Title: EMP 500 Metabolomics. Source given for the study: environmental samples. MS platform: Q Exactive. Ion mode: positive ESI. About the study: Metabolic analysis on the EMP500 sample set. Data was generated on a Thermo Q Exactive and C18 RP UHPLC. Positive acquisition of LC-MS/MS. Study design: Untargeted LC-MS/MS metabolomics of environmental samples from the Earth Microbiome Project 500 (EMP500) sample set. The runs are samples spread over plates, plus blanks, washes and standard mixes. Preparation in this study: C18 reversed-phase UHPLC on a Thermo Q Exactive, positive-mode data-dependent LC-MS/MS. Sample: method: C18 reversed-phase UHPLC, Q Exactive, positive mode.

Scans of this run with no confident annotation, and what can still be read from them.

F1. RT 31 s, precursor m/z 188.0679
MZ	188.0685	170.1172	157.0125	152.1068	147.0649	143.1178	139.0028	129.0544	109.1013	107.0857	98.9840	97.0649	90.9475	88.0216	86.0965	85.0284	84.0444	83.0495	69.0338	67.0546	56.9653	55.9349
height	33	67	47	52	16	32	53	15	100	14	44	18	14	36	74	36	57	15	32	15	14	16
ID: Ion formula C9H11NNaO2+; adduct and structure open. Another ion of the same compound would help confirm this.

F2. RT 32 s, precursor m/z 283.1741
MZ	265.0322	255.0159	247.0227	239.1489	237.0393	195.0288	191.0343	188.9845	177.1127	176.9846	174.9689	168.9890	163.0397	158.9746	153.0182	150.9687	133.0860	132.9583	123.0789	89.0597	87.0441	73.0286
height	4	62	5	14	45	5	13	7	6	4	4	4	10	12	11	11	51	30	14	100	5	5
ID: Ion formula C12H27O7+; adduct and structure open. A better scan would help confirm this.

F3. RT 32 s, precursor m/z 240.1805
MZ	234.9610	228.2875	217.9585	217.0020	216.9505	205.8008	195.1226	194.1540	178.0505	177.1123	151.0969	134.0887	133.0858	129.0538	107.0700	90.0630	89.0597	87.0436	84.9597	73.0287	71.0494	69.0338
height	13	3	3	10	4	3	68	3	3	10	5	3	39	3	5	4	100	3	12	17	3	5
ann	-	-	-	-	-	-	C8H19O5+ (loss of C2H7N)	-	-	C8H17O4+ (loss of C2H9NO)	C6H15O4+ (loss of C4H11NO)	-	-	-	C4H11O3+ (loss of C6H15NO2)	-	C4H9O2+ (loss of C6H17NO3)	-	-	C3H5O2+ (loss of C7H21NO3)	-	C4H5O+ (loss of C6H21NO4)
ID: [M+NH4]+ of C10H22O5; best candidate, uncertain: 3,6,9,12-Tetraoxatetradecan-1-ol, CCOCCOCCOCCOCCO. Likely class: Organooxygen compounds. Confidence 0.58.
Ranked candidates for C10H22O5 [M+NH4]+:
  58% 3,6,9,12-Tetraoxatetradecan-1-ol, CCOCCOCCOCCOCCO
  42% not listed

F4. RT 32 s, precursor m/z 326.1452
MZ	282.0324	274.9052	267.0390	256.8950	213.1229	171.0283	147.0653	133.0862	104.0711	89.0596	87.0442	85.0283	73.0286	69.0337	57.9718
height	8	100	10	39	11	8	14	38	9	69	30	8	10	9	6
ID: Fragments with one fitting formula: 133.0862 C6H13O3+, 104.0711 C4H10NO2+, 89.0596 C4H9O2+, 87.0442 C4H7O2+, 85.0283 C4H5O2+, 73.0286 C3H5O2+, 69.0337 C4H5O+. Commonly read as 133.0862 (polyethylene glycol unit), 89.0596 (polyethylene glycol unit), though other structures fit.

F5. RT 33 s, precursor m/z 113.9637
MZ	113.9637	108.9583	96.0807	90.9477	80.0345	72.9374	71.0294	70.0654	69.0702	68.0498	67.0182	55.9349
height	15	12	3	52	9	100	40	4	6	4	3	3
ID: Reads as iron adduct ion (FeC2H4NO+). Confidence 0.97.

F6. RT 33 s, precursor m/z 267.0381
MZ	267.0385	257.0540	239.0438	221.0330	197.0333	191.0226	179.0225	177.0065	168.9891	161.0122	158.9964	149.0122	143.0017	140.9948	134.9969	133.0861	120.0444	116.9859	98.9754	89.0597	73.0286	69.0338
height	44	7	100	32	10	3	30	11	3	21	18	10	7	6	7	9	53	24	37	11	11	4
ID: Reads as metal adduct ion. Confidence 0.75.

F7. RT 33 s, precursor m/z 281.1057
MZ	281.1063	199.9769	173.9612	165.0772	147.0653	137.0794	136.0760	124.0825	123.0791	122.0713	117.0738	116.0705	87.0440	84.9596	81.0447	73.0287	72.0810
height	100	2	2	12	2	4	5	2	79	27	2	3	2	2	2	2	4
ann	C12H17N4O2S+ (precursor)	-	-	C7H9N4O+ (loss of C5H8OS)	-	-	C8H10NO+ (loss of C4H7N3OS)	-	C6H9N3+•	C6H8N3+ (loss of C6H9NO2S)	-	-	-	-	-	-	C4H10N+
ID: Best ion formula, uncertain: C12H17N4O2S+. Confidence 0.58.
Ranked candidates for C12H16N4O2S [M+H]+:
  44% Cc1ncc(Cn2c(C)c(CCO)sc2=O)c(N)n1
  56% not listed

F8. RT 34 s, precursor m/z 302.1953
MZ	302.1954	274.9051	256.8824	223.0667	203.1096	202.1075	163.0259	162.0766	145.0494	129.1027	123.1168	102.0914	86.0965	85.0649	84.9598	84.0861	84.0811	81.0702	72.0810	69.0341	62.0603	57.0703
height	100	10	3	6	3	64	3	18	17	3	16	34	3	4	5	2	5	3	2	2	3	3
ann	C15H28NO5+ (precursor)	-	-	-	-	C9H16NO4+ (loss of C6H12O)	-	C6H12NO4+ (loss of C9H16O)	C6H9O4+ (loss of C9H19NO)	-	C9H15+ (loss of C6H13NO5)	C5H12NO+	C5H12N+	C5H9O+	-	-	C5H10N+	C6H9+	-	-	C2H8NO+	-
ID: C15H28NO5+; most likely C15H27NO5 as [M+H]+. No structure assigned. A better scan would help confirm this. Confidence 0.83.
Ranked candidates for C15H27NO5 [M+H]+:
  30% CC1(C)CC(O)CC(C)(C)N1CCOC(=O)CCC(=O)O
  24% CC1(C)CC(OC(=O)CCC(=O)O)CC(C)(C)N1CCO
  46% not listed
